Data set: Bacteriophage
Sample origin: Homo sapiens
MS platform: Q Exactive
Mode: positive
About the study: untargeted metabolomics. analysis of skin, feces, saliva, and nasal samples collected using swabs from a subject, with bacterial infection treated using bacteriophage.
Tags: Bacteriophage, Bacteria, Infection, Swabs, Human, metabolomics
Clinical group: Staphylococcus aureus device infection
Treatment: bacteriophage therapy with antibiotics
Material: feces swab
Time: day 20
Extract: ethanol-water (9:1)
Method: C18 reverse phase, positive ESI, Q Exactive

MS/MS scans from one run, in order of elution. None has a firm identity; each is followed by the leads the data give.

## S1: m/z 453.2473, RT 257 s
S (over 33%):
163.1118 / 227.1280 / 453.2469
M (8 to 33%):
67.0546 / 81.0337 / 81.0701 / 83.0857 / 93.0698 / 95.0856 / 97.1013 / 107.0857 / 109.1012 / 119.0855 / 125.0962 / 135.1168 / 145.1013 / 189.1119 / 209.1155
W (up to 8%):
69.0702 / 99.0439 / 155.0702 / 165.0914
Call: The ion at 227.1280 would be the monomer if this is a proton-bound dimer. By mass alone: 165.0914 C10H13O2+, 163.1118 C11H15O+, 155.0702 C8H11O3+, 145.1013 C11H13+, 135.1168 C10H15+, 125.0962 C8H13O+, 119.0855 C9H11+, 109.1012 C8H13+, 107.0857 C8H11+, 99.0439 C5H7O2+, 97.1013 C7H13+, 95.0856 C7H11+, 93.0698 C7H9+, 83.0857 C6H11+, 81.0701 C6H9+, 81.0337 C5H5O+, 69.0702 C5H9+, 67.0546 C5H7+. Formula candidates: C24H37O8+, score 0.43. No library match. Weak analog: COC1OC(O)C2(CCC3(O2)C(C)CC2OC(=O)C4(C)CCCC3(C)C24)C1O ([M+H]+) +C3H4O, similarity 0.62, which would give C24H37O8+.

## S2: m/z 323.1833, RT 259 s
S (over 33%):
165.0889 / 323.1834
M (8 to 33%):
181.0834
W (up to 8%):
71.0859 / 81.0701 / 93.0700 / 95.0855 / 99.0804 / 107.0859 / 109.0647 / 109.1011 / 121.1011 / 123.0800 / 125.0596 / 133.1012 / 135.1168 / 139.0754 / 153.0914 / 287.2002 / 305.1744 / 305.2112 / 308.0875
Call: By mass alone: 153.0914 C9H13O2+, 135.1168 C10H15+, 133.1012 C10H13+, 121.1011 C9H13+, 109.1011 C8H13+, 109.0647 C7H9O+, 107.0859 C8H11+, 99.0804 C6H11O+, 95.0855 C7H11+, 93.0700 C7H9+, 81.0701 C6H9+, 71.0859 C5H11+. Formula candidates: C16H28NaO5+, score 0.23. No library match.

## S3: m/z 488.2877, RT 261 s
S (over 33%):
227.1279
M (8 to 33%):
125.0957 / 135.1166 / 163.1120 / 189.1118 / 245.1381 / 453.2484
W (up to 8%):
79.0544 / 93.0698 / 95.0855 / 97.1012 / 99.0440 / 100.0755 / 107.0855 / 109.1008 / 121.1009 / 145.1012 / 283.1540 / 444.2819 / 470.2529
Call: By mass alone: 163.1120 C11H15O+, 145.1012 C11H13+, 135.1166 C10H15+, 125.0957 C8H13O+, 109.1008 C8H13+, 107.0855 C8H11+, 100.0755 C5H10NO+, 97.1012 C7H13+, 95.0855 C7H11+, 79.0544 C6H7+. No confident formula. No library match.

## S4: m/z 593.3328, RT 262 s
S (over 33%):
180.1019 [C10H14NO2+] / 303.1704 [C17H23N2O3+]
M (8 to 33%):
124.0757 [C7H10NO+]
W (up to 8%):
343.1651 [C19H23N2O4+] / 344.1729 / 468.2486 [C26H34N3O5+]
Call: Likely Urobilinogen, CCC1=C(C)C(Cc2[nH]c(Cc3[nH]c(CC4NC(=O)C(C)=C4CC)c(C)c3CCC(=O)O)c(CCC(=O)O)c2C)NC1=O (C33H44N4O6, [M+H]+). Likely class: Tetrapyrroles and derivatives. (p = 0.70).
Ranked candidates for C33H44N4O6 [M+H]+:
- Urobilinogen, CCC1=C(C)C(Cc2[nH]c(Cc3[nH]c(CC4NC(=O)C(C)=C4CC)c(C)c3CCC(=O)O)c(CCC(=O)O)c2C)NC1=O, p=0.70
- CCC1=C(C)C(Cc2[nH]c(Cc3[nH]c(CC4NC(=O)C(CC)=C4C)c(C)c3CCC(=O)O)c(CCC(=O)O)c2C)NC1=O, p=0.06
- not listed, p=0.24

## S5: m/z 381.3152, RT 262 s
S (over 33%):
155.0703 / 381.3153 [precursor]
M (8 to 33%):
81.0701 [C6H9+] / 95.0493 [C6H7O+] / 95.0855 [C7H11+] / 99.0440 / 105.0700 [C8H9+] / 107.0855 [C8H11+] / 109.1013 [C8H13+] / 119.0855 [C9H11+] / 133.1012 [C10H13+] / 145.1011 [C11H13+] / 147.1171 [C11H15+] / 159.1171 [C12H15+] / 213.1638 [C16H21+] / 227.1796 [C17H23+] / 253.1951 [C19H25+] / 255.2108 [C19H27+] / 363.3051 [C27H39+ (H2O lost)]
W (up to 8%):
93.0700 [C7H9+] / 121.1011 [C9H13+] / 173.1324 [C13H17+]
Call: Ion formula C27H41O+; adduct and structure open. Likely class: Steroids and steroid derivatives. May be an in-source fragment. (p = 1.00)

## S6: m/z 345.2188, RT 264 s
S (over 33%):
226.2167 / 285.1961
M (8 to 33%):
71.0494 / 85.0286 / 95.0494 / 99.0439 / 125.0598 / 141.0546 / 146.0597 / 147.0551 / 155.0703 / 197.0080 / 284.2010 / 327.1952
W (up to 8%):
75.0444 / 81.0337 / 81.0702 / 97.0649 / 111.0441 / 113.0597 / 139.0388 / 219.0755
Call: By mass alone: 155.0703 C8H11O3+, 146.0597 C9H8NO+, 141.0546 C7H9O3+, 125.0598 C7H9O2+, 113.0597 C6H9O2+, 111.0441 C6H7O2+, 99.0439 C5H7O2+, 97.0649 C6H9O+, 95.0494 C6H7O+, 85.0286 C4H5O2+, 81.0702 C6H9+, 81.0337 C5H5O+, 75.0444 C3H7O2+, 71.0494 C4H7O+. No confident formula. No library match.

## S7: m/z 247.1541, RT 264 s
S (over 33%):
89.0234 [C3H5O3+]
M (8 to 33%):
57.0704 [C4H9+] / 71.0131 [C3H3O2+]
W (up to 8%):
145.0858 [C7H13O3+] / 187.1492 / 219.0541
Call: Tentatively dibutyl (s)-malate, CCCCOC(=O)CC(O)C(=O)OCCCC (C12H22O5, [M+H]+). Likely class: Hydroxy acids and derivatives. (p = 0.55).
Ranked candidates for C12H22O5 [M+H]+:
- dibutyl (s)-malate, CCCCOC(=O)CC(O)C(=O)OCCCC, p=0.55
- not listed, p=0.45

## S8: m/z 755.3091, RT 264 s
S (over 33%):
91.0543 [C7H7+] / 93.0700 [C7H9+] / 95.0492 [C6H7O+] / 129.0698 [C10H9+] / 131.0856 [C10H11+] / 167.0855 [C13H11+] / 169.1011 [C13H13+] / 195.1168 [C15H15+] / 253.1589 [C18H21O+]
M (8 to 33%):
67.0546 [C5H7+] / 79.0544 [C6H7+] / 81.0701 [C6H9+] / 83.0494 [C5H7O+] / 105.0698 [C8H9+] / 117.0698 [C9H9+] / 141.0696 [C11H9+] / 143.0855 [C11H11+] / 155.0858 [C12H11+] / 395.1837 [C22H28NaO5+] / 455.2039 [C24H32NaO7+] / 575.2476 [C28H40NaO11+] / 755.3043 [precursor]
Call: Tentative composition C34H52NaO17+. Another ion of the same compound would help confirm this. (p = 0.73)

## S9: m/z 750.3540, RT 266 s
S (over 33%):
95.0492 [C6H7O+] / 195.1168 [C15H15+] / 211.1481 [C16H19+] / 253.1588 [C18H21O+] / 313.1798 [C20H25O3+]
M (8 to 33%):
79.0544 [C6H7+] / 83.0493 [C5H7O+] / 91.0543 [C7H7+] / 93.0699 [C7H9+] / 105.0699 [C8H9+] / 117.0698 [C9H9+] / 129.0699 [C10H9+] / 131.0855 [C10H11+] / 141.0698 [C11H9+] / 143.0855 [C11H11+] / 155.0856 [C12H11+] / 167.0856 [C13H11+] / 169.1012 [C13H13+] / 183.1169 [C14H15+] / 193.1013 [C15H13+] / 235.1481 [C18H19+] / 373.2007 [C22H29O5+]
Call: C34H56NO17+; most likely C34H52O17 as [M+NH4]+. No structure assigned. (p = 0.75)

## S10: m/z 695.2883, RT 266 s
S (over 33%):
131.0856 [C10H11+] / 169.1012 [C13H13+] / 253.1590 [C18H21O+] / 635.2663 [C30H44NaO13+ (C2H4O2 lost)] / 695.2893 [precursor]
M (8 to 33%):
67.0547 [C5H7+] / 79.0545 [C6H7+] / 81.0701 [C6H9+] / 91.0544 [C7H7+] / 95.0492 [C6H7O+] / 105.0701 [C8H9+] / 117.0698 [C9H9+] / 129.0699 [C10H9+] / 141.0697 [C11H9+] / 143.0853 [C11H11+] / 155.0856 [C12H11+] / 167.0856 [C13H11+] / 195.1168 [C15H15+] / 335.1606 / 395.1828 [C22H28NaO5+] / 515.2245 [C26H36NaO9+] / 575.2453 [C28H40NaO11+]
Call: C32H48NaO15+; most likely C32H48O15 as [M+Na]+. No structure assigned. Another ion of the same compound would help confirm this. (p = 0.76)

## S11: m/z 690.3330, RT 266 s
S (over 33%):
253.1587 [C18H21O+]
M (8 to 33%):
67.0546 [C5H7+] / 91.0541 [C7H7+] / 93.0700 [C7H9+] / 95.0492 [C6H7O+] / 105.0699 [C8H9+] / 117.0699 [C9H9+] / 129.0698 [C10H9+] / 131.0856 [C10H11+] / 141.0699 [C11H9+] / 143.0854 [C11H11+] / 155.0854 [C12H11+] / 167.0858 [C13H11+] / 169.1012 [C13H13+] / 195.1169 [C15H15+] / 211.1478 [C16H19+] / 235.1479 [C18H19+] / 313.1798 [C20H25O3+]
W (up to 8%):
173.0954 [C12H13O+] / 181.1012 [C14H13+] / 183.1168 [C14H15+] / 209.1325 [C16H17+]
Call: C32H52NO15+; most likely C32H48O15 as [M+NH4]+. No structure assigned. (p = 0.82)

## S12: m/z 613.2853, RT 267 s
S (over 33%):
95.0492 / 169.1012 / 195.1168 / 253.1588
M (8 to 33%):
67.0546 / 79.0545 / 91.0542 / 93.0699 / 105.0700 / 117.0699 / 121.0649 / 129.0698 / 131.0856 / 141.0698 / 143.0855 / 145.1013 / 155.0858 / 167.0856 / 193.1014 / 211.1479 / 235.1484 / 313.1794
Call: Formula candidates: C30H45O13+, score 0.85. The first would be C30H44O13 as [M+H]+. Under C30H45O13+: peaks explained: 313.1794 C20H25O3+, 253.1588 C18H21O+, 235.1484 C18H19+, 211.1479 C16H19+, 195.1168 C15H15+, 193.1014 C15H13+, 169.1012 C13H13+, 167.0856 C13H11+, 155.0858 C12H11+, 145.1013 C11H13+, 143.0855 C11H11+, 141.0698 C11H9+, 131.0856 C10H11+, 129.0698 C10H9+, 121.0649 C8H9O+, 117.0699 C9H9+, 105.0700 C8H9+, 95.0492 C6H7O+, 93.0699 C7H9+, 91.0542 C7H7+, 79.0545 C6H7+, 67.0546 C5H7+. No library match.

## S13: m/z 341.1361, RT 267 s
S (over 33%):
341.1362 [precursor]
M (8 to 33%):
107.0856 [C8H11+] / 109.1014 [C8H13+] / 125.0960 [C8H13O+] / 149.0596 [C9H9O2+]
W (up to 8%):
57.0704 [C4H9+] / 67.0546 [C5H7+] / 69.0701 [C5H9+] / 79.0544 [C6H7+] / 81.0700 [C6H9+] / 83.0857 [C6H11+] / 85.0651 [C5H9O+] / 93.0699 [C7H9+] / 95.0856 [C7H11+] / 97.1012 [C7H13+] / 105.0334 [C7H5O+] / 121.1011 [C9H13+] / 133.1010 [C10H13+] / 135.0806 [C9H11O+] / 153.0913 [C9H13O2+] / 189.1122 [C9H17O4+] / 305.2083
Call: Tentative composition C18H22NaO5+. Another ion of the same compound would help confirm this. (p = 0.60)

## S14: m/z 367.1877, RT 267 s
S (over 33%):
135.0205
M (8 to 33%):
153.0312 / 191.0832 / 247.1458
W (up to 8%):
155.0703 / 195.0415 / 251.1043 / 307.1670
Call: By mass alone: 155.0703 C8H11O3+. Formula candidates: C16H32O7P+, score 0.46; C21H28NaO4+, score 0.13. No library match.

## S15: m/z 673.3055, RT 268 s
S (over 33%):
83.0493 [C5H7O+] / 95.0492 [C6H7O+] / 169.1014 [C13H13+] / 195.1171 [C15H15+] / 253.1590 [C18H21O+] / 313.1798 [C20H25O3+]
M (8 to 33%):
67.0547 [C5H7+] / 79.0544 [C6H7+] / 91.0544 [C7H7+] / 93.0699 [C7H9+] / 105.0700 [C8H9+] / 117.0701 [C9H9+] / 121.0650 [C8H9O+] / 129.0695 [C10H9+] / 131.0857 [C10H11+] / 141.0697 [C11H9+] / 143.0851 [C11H11+] / 155.0704 [C8H11O3+] / 155.0855 [C12H11+] / 167.0845 / 211.1481 [C16H19+] / 235.1486 [C18H19+]
Call: Tentative composition C32H49O15+. Another ion of the same compound would help confirm this. (p = 0.77)

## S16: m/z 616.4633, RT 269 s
S (over 33%):
59.0496 [C3H7O+] / 117.0910 [C6H13O2+]
M (8 to 33%):
175.1329 [C9H19O3+]
W (up to 8%):
57.0340 [C3H5O+] / 115.0754 [C6H11O2+] / 233.1751 [C12H25O4+]
Call: Likely PPG (10), CC(O)COC(C)COC(C)COC(C)COC(C)COC(C)COC(C)COC(C)COC(C)COC(C)CO (C30H62O11, [M+NH4]+). Likely class: Organooxygen compounds. (p = 0.81).
Ranked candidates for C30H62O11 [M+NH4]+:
- PPG (10), CC(O)COC(C)COC(C)COC(C)COC(C)COC(C)COC(C)COC(C)COC(C)COC(C)CO, p=0.81
- CC(O)COC(C)COC(C)COC(C)COC(C)COCC(C)OCC(C)OCC(C)OCC(C)OCC(C)O, p=0.06
- not listed, p=0.13

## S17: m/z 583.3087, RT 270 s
S (over 33%):
583.3120 [precursor]
M (8 to 33%):
83.0857 [C6H11+] / 97.1012 [C7H13+] / 123.0418 [C5H8NaO2+] / 125.0962 [C8H13O+] / 189.1123 [C9H17O4+] / 197.0782 [C8H14NaO4+] / 211.0940 [C9H16NaO4+] / 213.1126 [C11H17O4+] / 227.1281 [C12H19O4+] / 297.1241 / 343.1288 / 395.2039 [C19H32NaO7+] / 409.2192 [C20H34NaO7+] / 423.1991 [C20H32NaO8+]
W (up to 8%):
81.0702 [C6H9+] / 111.0803 [C7H11O+] / 162.1126 / 175.0970 [C8H15O4+] / 183.0995 [C8H16NaO3+] / 251.1185 / 437.2157 [C21H34NaO8+]
Call: Tentative composition C28H48NaO11+. (p = 0.57)

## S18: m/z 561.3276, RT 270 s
S (over 33%):
83.0857 [C6H11+] / 97.1012 [C7H13+] / 111.0804 [C7H11O+] / 125.0960 [C8H13O+] / 175.0966 [C8H15O4+] / 189.1122 [C9H17O4+] / 213.1121 [C11H17O4+] / 227.1279 [C12H19O4+] / 373.2226 [C19H33O7+]
M (8 to 33%):
55.0548 [C4H7+] / 107.0855 [C8H11+] / 129.0909 [C7H13O2+] / 139.0752 [C8H11O2+] / 153.0915 [C9H13O2+] / 157.0862 [C8H13O3+] / 171.1015 [C9H15O3+] / 245.1386 [C12H21O5+] / 355.2111 [C19H31O6+] / 369.2268 [C20H33O6+] / 387.2382 [C20H35O7+] / 401.2176 [C20H33O8+] / 525.3062 [C28H45O9+ (2 H2O lost)]
Call: Tentative composition C28H49O11+.

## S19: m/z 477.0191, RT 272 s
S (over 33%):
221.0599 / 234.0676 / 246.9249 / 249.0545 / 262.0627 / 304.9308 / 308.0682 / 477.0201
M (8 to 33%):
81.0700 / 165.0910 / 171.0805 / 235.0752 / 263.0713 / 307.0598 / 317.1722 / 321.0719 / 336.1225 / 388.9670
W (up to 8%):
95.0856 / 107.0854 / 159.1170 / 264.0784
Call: By mass alone: 159.1170 C12H15+, 107.0854 C8H11+, 95.0856 C7H11+, 81.0700 C6H9+. No confident formula. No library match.

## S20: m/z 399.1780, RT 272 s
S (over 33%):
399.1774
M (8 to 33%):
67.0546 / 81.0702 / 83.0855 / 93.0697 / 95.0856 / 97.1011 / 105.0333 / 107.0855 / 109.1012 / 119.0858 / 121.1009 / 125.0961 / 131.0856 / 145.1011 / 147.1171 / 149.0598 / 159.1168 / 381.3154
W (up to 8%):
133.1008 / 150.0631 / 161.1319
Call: By mass alone: 159.1168 C12H15+, 147.1171 C11H15+, 145.1011 C11H13+, 133.1008 C10H13+, 131.0856 C10H11+, 125.0961 C8H13O+, 121.1009 C9H13+, 119.0858 C9H11+, 109.1012 C8H13+, 107.0855 C8H11+, 97.1011 C7H13+, 95.0856 C7H11+, 93.0697 C7H9+, 83.0855 C6H11+, 81.0702 C6H9+, 67.0546 C5H7+. No confident formula. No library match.

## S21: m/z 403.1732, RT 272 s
S (over 33%):
403.1709 [precursor]
M (8 to 33%):
99.0442 [C5H7O2+] / 199.0964 [C10H15O4+] / 226.2166
W (up to 8%):
71.0494 [C4H7O+] / 75.0442 [C3H7O2+] / 81.0337 [C5H5O+] / 87.0443 [C4H7O2+] / 95.0493 [C6H7O+] / 97.0284 [C5H5O2+] / 101.0600 [C5H9O2+] / 109.0285 [C6H5O2+] / 111.0442 [C6H7O2+] / 113.0595 [C6H9O2+] / 125.0596 [C7H9O2+] / 127.0750 [C7H11O2+] / 139.0389 [C7H7O3+] / 141.0544 [C7H9O3+] / 155.0705 [C8H11O3+] / 173.0810 [C8H13O4+] / 270.2424 / 284.2240
Call: Tentative composition C20H28NaO7+. This scan alone may not settle the call. (p = 0.79)

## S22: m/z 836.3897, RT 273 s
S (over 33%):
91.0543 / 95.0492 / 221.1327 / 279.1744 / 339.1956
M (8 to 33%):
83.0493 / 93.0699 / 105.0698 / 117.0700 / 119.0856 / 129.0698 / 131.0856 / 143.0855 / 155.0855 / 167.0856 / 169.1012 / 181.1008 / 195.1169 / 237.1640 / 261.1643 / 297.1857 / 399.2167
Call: By mass alone: 169.1012 C13H13+, 155.0855 C12H11+, 143.0855 C11H11+, 131.0856 C10H11+, 129.0698 C10H9+, 119.0856 C9H11+, 117.0700 C9H9+, 105.0698 C8H9+, 95.0492 C6H7O+, 93.0699 C7H9+, 91.0543 C7H7+, 83.0493 C5H7O+. Possible markers: 91.0543 (benzyl or tropylium). No confident formula. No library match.
